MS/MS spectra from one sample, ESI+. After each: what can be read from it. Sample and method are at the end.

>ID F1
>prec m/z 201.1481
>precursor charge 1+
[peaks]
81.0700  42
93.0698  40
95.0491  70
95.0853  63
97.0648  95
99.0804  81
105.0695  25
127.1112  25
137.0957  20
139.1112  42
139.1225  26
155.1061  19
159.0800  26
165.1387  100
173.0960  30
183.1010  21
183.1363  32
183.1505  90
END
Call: Likely formula C11H20O3 ([M+H]+, ion C11H21O3+). Elutes at 2.3 min.
Peak assignments: 155.1061: C9H15O2+; 139.1112: C9H15O+; 137.0957: C9H13O+; 127.1112: C8H15O+; 105.0695: C8H9+; 99.0804: C6H11O+; 97.0648: C6H9O+; 95.0853: C7H11+; 95.0491: C6H7O+; 93.0698: C7H9+; 81.0700: C6H9+

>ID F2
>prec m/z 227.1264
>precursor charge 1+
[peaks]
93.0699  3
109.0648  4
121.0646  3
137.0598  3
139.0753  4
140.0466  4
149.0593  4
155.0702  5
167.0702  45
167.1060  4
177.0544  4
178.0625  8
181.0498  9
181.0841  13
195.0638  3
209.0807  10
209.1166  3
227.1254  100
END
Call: Precursor loses C2H6O to 181.0841. By mass alone: 155.0702 C8H11O3+, 137.0598 C8H9O2+, 121.0646 C8H9O+, 109.0648 C7H9O+, 93.0699 C7H9+. Elutes at 2.2 min.

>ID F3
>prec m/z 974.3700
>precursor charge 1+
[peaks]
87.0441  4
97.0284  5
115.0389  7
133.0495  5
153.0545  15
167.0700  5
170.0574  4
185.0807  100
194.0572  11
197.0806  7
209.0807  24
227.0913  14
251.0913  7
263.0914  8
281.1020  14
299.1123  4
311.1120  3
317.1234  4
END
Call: Best ion formula, uncertain: C40H64NO26+. Elutes at 2.2 min.
Peak assignments: 299.1123: C14H19O7+; 281.1020: C14H17O6+; 263.0914: C14H15O5+; 251.0913: C13H15O5+; 227.0913: C11H15O5+; 209.0807: C11H13O4+; 197.0806: C10H13O4+; 194.0572: C10H10O4+•; 185.0807: C9H13O4+; 167.0700: C9H11O3+; 153.0545: C8H9O3+; 133.0495: C5H9O4+; 115.0389: C5H7O3+; 97.0284: C5H5O2+

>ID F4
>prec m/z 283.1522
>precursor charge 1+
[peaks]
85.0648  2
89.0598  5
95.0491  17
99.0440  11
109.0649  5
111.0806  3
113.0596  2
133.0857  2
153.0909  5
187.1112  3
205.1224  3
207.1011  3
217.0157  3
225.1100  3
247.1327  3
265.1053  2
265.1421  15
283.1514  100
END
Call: Likely formula C13H24O5 ([M+Na]+, ion C13H24NaO5+). This scan alone may not settle the call. Elutes at 2.2 min.
Peak assignments: 283.1514: C13H24NaO5+ precursor; 225.1100: C10H18NaO4+; 205.1224: C13H17O2+; 187.1112: C13H15O+; 153.0909: C9H13O2+; 133.0857: C6H13O3+; 113.0596: C6H9O2+; 111.0806: C7H11O+; 109.0649: C7H9O+; 99.0440: C5H7O2+; 95.0491: C6H7O+; 89.0598: C4H9O2+; 85.0648: C5H9O+

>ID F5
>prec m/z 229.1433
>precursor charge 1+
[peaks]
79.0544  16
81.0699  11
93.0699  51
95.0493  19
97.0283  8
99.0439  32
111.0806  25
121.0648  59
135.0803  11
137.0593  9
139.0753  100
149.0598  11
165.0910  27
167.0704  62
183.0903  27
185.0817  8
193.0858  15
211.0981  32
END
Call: Likely formula C12H20O4 ([M+H]+, ion C12H21O4+). Elutes at 2.2 min.
Peak assignments: 185.0817: C9H13O4+; 167.0704: C9H11O3+; 165.0910: C10H13O2+; 149.0598: C9H9O2+; 139.0753: C8H11O2+; 135.0803: C9H11O+; 121.0648: C8H9O+; 111.0806: C7H11O+; 99.0439: C5H7O2+; 97.0283: C5H5O2+; 95.0493: C6H7O+; 93.0699: C7H9+; 81.0699: C6H9+; 79.0544: C6H7+

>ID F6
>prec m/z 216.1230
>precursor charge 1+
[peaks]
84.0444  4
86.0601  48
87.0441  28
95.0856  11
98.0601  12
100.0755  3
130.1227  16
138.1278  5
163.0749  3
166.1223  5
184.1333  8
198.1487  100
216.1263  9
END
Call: Best ion formula, uncertain: C10H18NO4+. Elutes at 2.1 min.
Peak assignments: 95.0856: C7H11+; 87.0441: C4H7O2+

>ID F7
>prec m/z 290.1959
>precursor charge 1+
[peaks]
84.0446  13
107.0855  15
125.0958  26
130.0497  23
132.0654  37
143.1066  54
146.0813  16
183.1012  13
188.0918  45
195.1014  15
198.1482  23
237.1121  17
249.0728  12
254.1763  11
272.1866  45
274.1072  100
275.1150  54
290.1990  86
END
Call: Best ion formula, uncertain: C14H28NO5+. This scan alone may not settle the call. Elutes at 2.3 min.
Peak assignments: 290.1990: C14H28NO5+ precursor; 198.1482: C11H20NO2+; 195.1014: C11H15O3+; 188.0918: C8H14NO4+; 146.0813: C6H12NO3+; 143.1066: C8H15O2+; 132.0654: C5H10NO3+; 130.0497: C5H8NO3+; 125.0958: C8H13O+; 107.0855: C8H11+; 84.0446: C4H6NO+

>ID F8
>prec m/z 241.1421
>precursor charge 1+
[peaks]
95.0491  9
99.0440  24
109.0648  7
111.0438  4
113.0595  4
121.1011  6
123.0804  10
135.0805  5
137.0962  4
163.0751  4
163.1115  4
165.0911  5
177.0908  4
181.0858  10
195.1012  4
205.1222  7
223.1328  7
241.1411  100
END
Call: Precursor loses C2H6O to 195.1012. By mass alone: 165.0911 C10H13O2+, 163.1115 C11H15O+, 137.0962 C9H13O+, 135.0805 C9H11O+, 123.0804 C8H11O+, 121.1011 C9H13+, 113.0595 C6H9O2+, 111.0438 C6H7O2+, 109.0648 C7H9O+, 99.0440 C5H7O2+, 95.0491 C6H7O+. Elutes at 2.2 min.

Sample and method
Source given for the study: Homo sapiens
Instrument: Q Exactive
Sample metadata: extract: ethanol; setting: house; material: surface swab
Project: Homechem LCMS data
